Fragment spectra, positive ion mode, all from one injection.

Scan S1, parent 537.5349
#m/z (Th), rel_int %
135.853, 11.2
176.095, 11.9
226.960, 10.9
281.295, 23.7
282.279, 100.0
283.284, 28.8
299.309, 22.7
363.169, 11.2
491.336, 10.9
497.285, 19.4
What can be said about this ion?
Tentative composition C34H69N2O2+. Eluted at 631 s.

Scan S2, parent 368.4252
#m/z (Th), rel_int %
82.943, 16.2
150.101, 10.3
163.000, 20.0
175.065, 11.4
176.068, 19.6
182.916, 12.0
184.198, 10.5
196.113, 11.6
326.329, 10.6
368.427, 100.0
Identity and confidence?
Tentative composition C25H54N+. Some main peaks are unassigned, so the spectrum may be mixed. Eluted at 749 s.

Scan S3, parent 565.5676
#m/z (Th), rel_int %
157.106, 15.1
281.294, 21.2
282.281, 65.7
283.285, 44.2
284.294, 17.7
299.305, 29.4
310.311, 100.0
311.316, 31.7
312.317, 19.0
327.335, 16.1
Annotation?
Composition C36H73N2O2+; not identified further. This scan alone may not settle the call. Eluted at 636 s.

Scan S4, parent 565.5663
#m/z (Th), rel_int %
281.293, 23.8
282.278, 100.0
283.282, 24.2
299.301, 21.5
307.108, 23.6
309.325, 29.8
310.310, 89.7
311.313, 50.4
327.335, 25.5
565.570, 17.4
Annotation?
Tentative composition C36H73N2O2+. Some main peaks are unassigned, so the spectrum may be mixed. Eluted at 628 s.

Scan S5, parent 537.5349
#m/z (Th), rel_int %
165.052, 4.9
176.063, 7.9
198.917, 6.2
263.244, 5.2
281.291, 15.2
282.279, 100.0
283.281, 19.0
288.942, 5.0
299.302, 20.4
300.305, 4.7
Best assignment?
C34H69N2O2+; most likely C34H68N2O2 as [M+H]+. No structure assigned. Likely class: Fatty Acyls. Eluted at 634 s.
Structure candidates for C34H68N2O2 [M+H]+, most likely first: N-[2-(hexadecanoylamino)ethyl]hexadecanamide, CCCCCCCCCCCCCCCC(=O)NCCNC(=O)CCCCCCCCCCCCCCC, p=39%; 2-hexyl-N-[2-(2-hexyldecanoylamino)ethyl]decanamide, CCCCCCCCC(CCCCCC)C(=O)NCCNC(=O)C(CCCCCC)CCCCCCCC, p=4%; none of these, p=57%
Annotated peaks: m/z 282.279 C18H36NO+

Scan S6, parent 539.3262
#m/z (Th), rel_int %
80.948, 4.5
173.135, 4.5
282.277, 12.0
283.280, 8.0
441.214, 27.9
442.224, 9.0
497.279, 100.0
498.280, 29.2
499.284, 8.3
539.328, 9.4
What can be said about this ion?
C31H49NaO4P+; most likely C31H49O4P as [M+Na]+. No structure assigned. Likely class: Organic phosphoric acids and derivatives. Another ion of the same compound would help confirm this. Eluted at 625 s.
Annotated peaks: m/z 539.328 C31H49NaO4P+ precursor; m/z 497.279 C28H43NaO4P+ (loss of C3H6); m/z 441.214 C24H35NaO4P+ (loss of C7H14)

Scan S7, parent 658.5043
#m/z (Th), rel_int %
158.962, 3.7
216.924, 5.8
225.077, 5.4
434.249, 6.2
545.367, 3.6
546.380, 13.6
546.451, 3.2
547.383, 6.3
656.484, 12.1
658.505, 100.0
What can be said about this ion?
Tentative formulas, best first: C40H68NO6+ 0.22. Eluted at 690 s.

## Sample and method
Source given for the study: Homo sapiens
Instrument: maXis
Study design: Clinical bacterial isolates from cystic fibrosis patients were grown on Todd Hewitt agar and profiled by LC-MS. Runs include isolates of several species plus blanks and mixed controls.
Preparation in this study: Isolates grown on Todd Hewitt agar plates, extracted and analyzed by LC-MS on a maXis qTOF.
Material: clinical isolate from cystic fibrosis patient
Medium: Todd Hewitt agar
Study: CF Strains Todd Hewitt Agar
MassIVE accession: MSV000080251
